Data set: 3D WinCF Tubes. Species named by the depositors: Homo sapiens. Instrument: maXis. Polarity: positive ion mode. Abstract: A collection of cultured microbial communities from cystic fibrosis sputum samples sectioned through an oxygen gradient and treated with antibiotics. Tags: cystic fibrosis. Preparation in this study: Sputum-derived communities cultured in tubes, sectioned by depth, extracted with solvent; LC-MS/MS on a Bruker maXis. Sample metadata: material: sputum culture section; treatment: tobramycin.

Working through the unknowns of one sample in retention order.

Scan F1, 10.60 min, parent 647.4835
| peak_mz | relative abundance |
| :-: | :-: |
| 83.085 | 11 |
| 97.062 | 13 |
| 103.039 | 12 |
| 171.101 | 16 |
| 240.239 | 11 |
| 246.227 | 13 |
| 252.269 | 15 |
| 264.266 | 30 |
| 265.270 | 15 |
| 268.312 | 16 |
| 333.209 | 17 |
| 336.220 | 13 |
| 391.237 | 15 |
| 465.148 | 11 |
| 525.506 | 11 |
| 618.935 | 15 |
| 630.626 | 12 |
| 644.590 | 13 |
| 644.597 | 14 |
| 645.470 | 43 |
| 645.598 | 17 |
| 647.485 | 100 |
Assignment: Low-mass fragments fit 103.039 C4H7O3+, 83.085 C6H11+. No confident formula. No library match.

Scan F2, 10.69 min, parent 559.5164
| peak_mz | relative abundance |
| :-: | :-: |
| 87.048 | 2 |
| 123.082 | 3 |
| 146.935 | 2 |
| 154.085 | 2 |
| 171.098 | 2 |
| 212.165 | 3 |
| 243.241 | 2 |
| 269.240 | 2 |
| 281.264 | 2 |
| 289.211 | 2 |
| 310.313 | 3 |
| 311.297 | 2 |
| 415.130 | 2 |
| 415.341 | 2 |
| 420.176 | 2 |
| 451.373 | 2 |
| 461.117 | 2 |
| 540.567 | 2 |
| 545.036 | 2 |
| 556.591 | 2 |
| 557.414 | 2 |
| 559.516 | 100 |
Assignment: Ion formula C34H68N2NaO2+; adduct and structure open. Another ion of the same compound would help confirm this.

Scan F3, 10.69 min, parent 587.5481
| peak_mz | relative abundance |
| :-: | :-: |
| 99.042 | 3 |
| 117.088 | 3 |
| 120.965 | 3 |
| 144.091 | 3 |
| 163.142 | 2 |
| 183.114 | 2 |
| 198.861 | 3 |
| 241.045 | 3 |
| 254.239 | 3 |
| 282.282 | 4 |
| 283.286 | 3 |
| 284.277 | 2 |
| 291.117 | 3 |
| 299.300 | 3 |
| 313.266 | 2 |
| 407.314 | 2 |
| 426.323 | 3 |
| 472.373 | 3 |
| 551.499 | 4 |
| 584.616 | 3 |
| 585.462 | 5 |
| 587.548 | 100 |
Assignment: Tentative composition C36H72N2NaO2+. Another ion of the same compound would help confirm this.

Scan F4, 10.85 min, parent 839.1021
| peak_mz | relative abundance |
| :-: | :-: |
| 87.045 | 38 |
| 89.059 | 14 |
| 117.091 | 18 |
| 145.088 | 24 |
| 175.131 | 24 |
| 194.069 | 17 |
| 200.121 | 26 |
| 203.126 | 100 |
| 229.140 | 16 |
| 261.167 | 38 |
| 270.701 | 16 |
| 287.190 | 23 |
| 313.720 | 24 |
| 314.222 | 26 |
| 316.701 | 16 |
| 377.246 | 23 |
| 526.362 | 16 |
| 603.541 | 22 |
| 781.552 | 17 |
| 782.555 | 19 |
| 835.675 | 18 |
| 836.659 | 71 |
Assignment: Low-mass fragments fit 89.059 C4H9O2+, 87.045 C4H7O2+. No confident formula. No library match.

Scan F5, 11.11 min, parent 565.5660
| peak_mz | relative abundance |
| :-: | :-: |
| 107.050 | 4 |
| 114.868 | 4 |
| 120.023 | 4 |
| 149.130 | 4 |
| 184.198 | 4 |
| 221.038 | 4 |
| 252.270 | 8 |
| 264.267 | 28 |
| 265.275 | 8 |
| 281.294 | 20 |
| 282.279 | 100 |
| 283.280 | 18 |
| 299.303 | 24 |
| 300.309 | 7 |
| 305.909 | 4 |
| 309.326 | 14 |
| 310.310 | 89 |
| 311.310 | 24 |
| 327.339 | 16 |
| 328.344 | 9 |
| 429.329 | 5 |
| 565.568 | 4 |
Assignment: Likely N-[2-(hexadecanoylamino)ethyl]octadecanamide, CCCCCCCCCCCCCCCCCC(=O)NCCNC(=O)CCCCCCCCCCCCCCC or a close isomer (C36H72N2O2, [M+H]+). Estimated probability 0.70.
Ranked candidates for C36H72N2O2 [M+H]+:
  N-[2-(hexadecanoylamino)ethyl]octadecanamide, CCCCCCCCCCCCCCCCCC(=O)NCCNC(=O)CCCCCCCCCCCCCCC (70%)
  none of these (30%)
Annotated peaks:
  107.050 C7H7O+
  252.270 C17H34N+
  264.267 C18H34N+
  281.294 C18H37N2+
  282.279 C18H36NO+
  299.303 C18H39N2O+
  309.326 C20H41N2+
  310.310 C20H40NO+
  327.339 C20H43N2O+
  565.568 precursor

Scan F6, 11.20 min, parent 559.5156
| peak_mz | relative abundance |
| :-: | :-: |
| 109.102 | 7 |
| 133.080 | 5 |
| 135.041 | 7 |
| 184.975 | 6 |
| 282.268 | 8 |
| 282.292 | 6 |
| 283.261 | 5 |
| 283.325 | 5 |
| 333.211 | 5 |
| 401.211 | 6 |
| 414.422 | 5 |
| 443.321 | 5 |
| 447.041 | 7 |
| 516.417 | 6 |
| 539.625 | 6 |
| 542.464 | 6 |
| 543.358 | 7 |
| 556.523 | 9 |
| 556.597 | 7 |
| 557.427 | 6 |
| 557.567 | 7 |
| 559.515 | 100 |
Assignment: Ion formula C34H68N2NaO2+; adduct and structure open. Another ion of the same compound would help confirm this.

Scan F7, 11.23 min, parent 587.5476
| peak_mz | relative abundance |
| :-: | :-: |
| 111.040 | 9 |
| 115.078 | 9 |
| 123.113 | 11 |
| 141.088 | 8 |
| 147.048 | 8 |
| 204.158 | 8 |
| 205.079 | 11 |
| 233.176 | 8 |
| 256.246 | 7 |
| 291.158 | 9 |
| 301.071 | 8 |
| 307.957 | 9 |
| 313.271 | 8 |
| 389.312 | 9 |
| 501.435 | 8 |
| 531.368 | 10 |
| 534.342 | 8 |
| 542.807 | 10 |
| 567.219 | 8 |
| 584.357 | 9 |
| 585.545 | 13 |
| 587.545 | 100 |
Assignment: Ion formula C36H72N2NaO2+; adduct and structure open. Another ion of the same compound would help confirm this.

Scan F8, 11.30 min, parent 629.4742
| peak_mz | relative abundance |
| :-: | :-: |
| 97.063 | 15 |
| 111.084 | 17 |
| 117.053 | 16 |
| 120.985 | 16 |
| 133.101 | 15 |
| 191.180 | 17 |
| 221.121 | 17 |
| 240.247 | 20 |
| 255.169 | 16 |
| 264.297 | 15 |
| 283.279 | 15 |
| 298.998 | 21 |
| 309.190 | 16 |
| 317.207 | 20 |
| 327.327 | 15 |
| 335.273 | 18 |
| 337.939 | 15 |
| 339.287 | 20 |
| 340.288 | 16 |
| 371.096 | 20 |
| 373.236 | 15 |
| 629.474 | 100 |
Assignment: Tentative composition C37H66NaO6+. Another ion of the same compound would help confirm this.

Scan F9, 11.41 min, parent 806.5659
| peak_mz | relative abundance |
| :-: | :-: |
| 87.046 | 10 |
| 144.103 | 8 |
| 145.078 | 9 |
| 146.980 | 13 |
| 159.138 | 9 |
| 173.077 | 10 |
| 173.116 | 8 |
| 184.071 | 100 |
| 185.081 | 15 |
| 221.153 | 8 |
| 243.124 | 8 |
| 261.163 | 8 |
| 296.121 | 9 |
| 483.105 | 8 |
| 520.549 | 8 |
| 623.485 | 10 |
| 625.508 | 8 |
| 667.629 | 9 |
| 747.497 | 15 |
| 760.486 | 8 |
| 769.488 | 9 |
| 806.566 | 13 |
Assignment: Likely formula C46H80NO8P ([M+H]+, ion C46H81NO8P+). Estimated probability 0.75.
Annotated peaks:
  159.138 C9H19O2+
  173.116 C9H17O3+
  185.081 C9H13O4+
  221.153 C14H21O2+
  243.124 C12H19O5+
  261.163 C20H21+
  747.497 C43H72O8P+
  806.566 precursor

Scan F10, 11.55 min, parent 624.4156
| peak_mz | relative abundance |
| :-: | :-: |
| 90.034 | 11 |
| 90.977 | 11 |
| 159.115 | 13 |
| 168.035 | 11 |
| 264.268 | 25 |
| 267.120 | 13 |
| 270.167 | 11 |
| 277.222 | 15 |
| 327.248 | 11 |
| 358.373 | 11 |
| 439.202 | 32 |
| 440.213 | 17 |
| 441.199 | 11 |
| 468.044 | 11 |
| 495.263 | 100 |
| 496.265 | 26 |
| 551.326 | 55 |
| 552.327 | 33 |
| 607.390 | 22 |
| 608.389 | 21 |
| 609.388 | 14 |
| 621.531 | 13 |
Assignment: Neutral losses: NH3 to 607.390. Low-mass fragments fit 90.034 C6H4N+. No confident formula. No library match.

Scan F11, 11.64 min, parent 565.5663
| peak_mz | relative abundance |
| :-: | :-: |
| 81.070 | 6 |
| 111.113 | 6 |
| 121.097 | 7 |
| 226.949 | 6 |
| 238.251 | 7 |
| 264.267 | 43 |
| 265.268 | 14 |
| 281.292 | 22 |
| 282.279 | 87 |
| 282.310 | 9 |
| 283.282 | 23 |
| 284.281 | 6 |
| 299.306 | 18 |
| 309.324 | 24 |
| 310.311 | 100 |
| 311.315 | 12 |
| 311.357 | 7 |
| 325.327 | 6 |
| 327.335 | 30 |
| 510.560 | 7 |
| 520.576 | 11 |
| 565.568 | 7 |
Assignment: Tentatively N-[2-(hexadecanoylamino)ethyl]octadecanamide, CCCCCCCCCCCCCCCCCC(=O)NCCNC(=O)CCCCCCCCCCCCCCC or a related isomer (C36H72N2O2, [M+H]+). Estimated probability 0.69.
Ranked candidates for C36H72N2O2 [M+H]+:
  N-[2-(hexadecanoylamino)ethyl]octadecanamide, CCCCCCCCCCCCCCCCCC(=O)NCCNC(=O)CCCCCCCCCCCCCCC (69%)
  none of these (31%)
Annotated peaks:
  81.070 C6H9+
  121.097 C4H13N2O2+
  238.251 C16H32N+
  264.267 C18H34N+
  281.292 C18H37N2+
  282.279 C18H36NO+
  299.306 C18H39N2O+
  309.324 C20H41N2+
  310.311 C20H40NO+
  327.335 C20H43N2O+
  510.560 C34H72NO+
  565.568 precursor

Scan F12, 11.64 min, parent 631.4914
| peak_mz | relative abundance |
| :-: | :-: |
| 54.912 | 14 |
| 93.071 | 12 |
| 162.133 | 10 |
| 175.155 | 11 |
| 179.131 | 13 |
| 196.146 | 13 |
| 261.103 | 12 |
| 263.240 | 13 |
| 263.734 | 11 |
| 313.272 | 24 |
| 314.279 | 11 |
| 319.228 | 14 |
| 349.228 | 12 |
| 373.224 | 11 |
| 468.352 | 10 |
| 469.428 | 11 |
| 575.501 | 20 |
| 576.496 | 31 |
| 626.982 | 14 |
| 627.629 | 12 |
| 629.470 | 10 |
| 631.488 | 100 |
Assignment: Tentative composition C39H67O6+. This scan alone may not settle the call.

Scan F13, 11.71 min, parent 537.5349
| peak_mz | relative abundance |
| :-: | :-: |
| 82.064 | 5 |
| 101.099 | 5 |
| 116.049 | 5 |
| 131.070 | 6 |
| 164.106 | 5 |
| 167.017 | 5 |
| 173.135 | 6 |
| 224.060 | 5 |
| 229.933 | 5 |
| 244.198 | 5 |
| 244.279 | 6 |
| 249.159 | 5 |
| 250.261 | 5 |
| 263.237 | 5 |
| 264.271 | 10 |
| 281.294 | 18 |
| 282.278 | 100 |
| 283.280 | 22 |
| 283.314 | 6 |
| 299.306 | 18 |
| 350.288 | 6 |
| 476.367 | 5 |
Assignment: Tentative composition C34H69N2O2+. Estimated probability 0.69.
Ranked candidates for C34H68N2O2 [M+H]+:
  N-[2-(hexadecanoylamino)ethyl]hexadecanamide, CCCCCCCCCCCCCCCC(=O)NCCNC(=O)CCCCCCCCCCCCCCC (32%)
  2-hexyl-N-[2-(2-hexyldecanoylamino)ethyl]decanamide, CCCCCCCCC(CCCCCC)C(=O)NCCNC(=O)C(CCCCCC)CCCCCCCC (4%)
  none of these (64%)
Annotated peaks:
  82.064 C5H8N+
  164.106 C10H14NO+
  263.237 C18H31O+
  281.294 C18H37N2+
  282.278 C18H36NO+
  299.306 C18H39N2O+

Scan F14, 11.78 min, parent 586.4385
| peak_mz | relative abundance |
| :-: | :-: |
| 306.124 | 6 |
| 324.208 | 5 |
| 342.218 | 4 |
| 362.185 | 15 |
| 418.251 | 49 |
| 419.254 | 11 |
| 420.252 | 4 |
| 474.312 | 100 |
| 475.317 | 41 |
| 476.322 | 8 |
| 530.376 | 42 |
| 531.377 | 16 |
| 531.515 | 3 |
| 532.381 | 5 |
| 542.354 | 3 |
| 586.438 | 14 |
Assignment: Likely formula C36H60NO3P ([M+H]+, ion C36H61NO3P+). Estimated probability 0.81.
Ranked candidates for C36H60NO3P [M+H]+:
  CCCCN(CCCC)P(=O)(Oc1ccc(C(C)(C)C)cc1C(C)(C)C)Oc1ccc(C(C)(C)C)cc1C(C)(C)C (in silico) (11%)
  CC(C)(C)c1cc(C(C)(C)C)c(OP(N)(=O)Oc2c(C(C)(C)C)cc(C(C)(C)C)cc2C(C)(C)C)c(C(C)(C)C)c1 (in silico) (3%)
  none of these (86%)
Annotated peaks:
  306.124 C16H21NO3P+
  342.218 C18H33NO3P+
  362.185 C20H29NO3P+
  418.251 C24H37NO3P+
  474.312 C28H45NO3P+
  530.376 C32H53NO3P+
  586.438 precursor

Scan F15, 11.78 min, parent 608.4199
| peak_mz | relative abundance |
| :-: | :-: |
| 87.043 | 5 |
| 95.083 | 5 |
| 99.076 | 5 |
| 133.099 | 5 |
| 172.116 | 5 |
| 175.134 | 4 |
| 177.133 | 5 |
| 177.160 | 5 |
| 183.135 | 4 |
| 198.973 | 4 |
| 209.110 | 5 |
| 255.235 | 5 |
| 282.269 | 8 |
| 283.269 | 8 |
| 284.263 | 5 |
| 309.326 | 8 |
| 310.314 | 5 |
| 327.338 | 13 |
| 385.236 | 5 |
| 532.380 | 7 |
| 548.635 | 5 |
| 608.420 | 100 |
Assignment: Tentative composition C36H60NNaO3P+. Another ion of the same compound would help confirm this.

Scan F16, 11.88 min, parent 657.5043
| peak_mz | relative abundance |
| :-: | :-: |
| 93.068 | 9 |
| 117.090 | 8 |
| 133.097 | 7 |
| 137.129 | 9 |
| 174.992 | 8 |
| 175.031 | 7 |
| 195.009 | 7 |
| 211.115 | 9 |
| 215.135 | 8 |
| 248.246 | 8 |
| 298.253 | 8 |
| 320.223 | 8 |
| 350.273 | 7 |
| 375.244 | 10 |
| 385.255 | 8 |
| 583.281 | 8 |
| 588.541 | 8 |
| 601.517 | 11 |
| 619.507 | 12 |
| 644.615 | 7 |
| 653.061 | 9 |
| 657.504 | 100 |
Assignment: Tentative composition C39H70NaO6+. Another ion of the same compound would help confirm this.

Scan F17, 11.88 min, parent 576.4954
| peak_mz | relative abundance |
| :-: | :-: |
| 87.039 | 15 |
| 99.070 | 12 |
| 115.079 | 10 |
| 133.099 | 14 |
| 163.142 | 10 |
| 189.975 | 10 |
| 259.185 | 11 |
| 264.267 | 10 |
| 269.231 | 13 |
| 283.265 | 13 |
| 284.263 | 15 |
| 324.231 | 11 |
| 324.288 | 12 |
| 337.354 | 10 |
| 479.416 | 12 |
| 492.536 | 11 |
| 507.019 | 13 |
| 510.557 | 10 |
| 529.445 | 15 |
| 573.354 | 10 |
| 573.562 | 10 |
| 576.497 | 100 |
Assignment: Ion formula C34H67NNaO4+; adduct and structure open. Another ion of the same compound would help confirm this.

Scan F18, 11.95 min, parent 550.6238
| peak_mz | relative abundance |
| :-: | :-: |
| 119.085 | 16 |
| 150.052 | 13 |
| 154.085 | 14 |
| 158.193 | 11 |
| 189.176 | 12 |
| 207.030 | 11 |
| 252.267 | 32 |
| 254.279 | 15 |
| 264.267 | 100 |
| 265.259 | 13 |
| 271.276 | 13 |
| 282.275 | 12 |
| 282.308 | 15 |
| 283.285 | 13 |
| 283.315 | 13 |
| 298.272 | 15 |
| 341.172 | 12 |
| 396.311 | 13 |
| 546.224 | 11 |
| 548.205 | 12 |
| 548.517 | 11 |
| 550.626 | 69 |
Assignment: Tentative composition C38H80N+. This scan alone may not settle the call. Some main peaks are unassigned, so the spectrum may be mixed.

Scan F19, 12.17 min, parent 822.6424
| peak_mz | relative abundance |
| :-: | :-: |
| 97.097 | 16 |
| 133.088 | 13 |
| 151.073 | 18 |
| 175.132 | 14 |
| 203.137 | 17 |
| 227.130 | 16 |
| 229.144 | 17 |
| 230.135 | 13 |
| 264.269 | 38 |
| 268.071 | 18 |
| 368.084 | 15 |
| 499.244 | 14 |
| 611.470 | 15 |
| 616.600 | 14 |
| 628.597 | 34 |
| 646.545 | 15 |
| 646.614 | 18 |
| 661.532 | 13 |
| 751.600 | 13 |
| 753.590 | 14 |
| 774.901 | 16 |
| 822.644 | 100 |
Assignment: Tentatively the lipid HexCer 40:1;O3 (C46H89NO9, [M+Na]+). Another ion of the same compound would help confirm this. Estimated probability 0.53.
Annotated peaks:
  151.073 C7H12NaO2+
  175.132 C9H19O3+
  229.144 C12H21O4+
  230.135 C9H21NNaO4+
  264.269 C18H34N+
  661.532 C39H74NaO6+
  753.590 C44H81O9+
  822.644 precursor

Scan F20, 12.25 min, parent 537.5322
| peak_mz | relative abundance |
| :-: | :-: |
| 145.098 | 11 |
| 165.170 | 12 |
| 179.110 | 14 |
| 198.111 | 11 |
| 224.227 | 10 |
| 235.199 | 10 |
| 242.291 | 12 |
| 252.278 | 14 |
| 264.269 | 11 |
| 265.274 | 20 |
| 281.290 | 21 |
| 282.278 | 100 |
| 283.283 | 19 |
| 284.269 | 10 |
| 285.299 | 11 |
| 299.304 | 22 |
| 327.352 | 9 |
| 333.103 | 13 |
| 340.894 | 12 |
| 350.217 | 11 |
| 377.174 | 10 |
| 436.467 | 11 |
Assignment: Tentative composition C34H69N2O2+. This scan alone may not settle the call. Estimated probability 0.74.
Ranked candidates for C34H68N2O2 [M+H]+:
  N-[2-(hexadecanoylamino)ethyl]hexadecanamide, CCCCCCCCCCCCCCCC(=O)NCCNC(=O)CCCCCCCCCCCCCCC (24%)
  none of these (76%)
Annotated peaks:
  145.098 C6H13N2O2+
  264.269 C18H34N+
  282.278 C18H36NO+
  299.304 C18H39N2O+

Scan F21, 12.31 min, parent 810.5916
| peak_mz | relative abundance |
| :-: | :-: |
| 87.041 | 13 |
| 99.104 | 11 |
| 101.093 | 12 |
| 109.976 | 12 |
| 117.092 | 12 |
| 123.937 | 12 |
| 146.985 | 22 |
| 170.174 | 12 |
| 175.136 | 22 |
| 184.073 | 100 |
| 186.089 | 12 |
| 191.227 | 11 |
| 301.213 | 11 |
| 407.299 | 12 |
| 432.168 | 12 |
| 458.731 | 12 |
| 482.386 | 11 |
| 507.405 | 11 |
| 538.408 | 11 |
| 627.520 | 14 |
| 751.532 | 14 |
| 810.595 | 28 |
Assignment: Tentative composition C44H86NNaO8P+. Another ion of the same compound would help confirm this. Estimated probability 0.85.
Annotated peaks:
  146.985 C4H4O4P+
  507.405 C31H55O5+
  810.595 precursor

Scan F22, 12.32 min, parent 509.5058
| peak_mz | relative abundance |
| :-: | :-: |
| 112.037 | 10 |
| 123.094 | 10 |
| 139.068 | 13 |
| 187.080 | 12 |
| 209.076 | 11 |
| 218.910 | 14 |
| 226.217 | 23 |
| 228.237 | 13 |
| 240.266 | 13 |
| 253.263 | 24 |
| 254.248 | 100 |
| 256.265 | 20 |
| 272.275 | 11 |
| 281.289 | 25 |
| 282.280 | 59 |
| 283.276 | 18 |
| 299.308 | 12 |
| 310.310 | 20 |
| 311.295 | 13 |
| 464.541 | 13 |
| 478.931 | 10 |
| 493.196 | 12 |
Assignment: Candidate ion formulas, none certain: C32H65N2O2+, score 0.22. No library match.
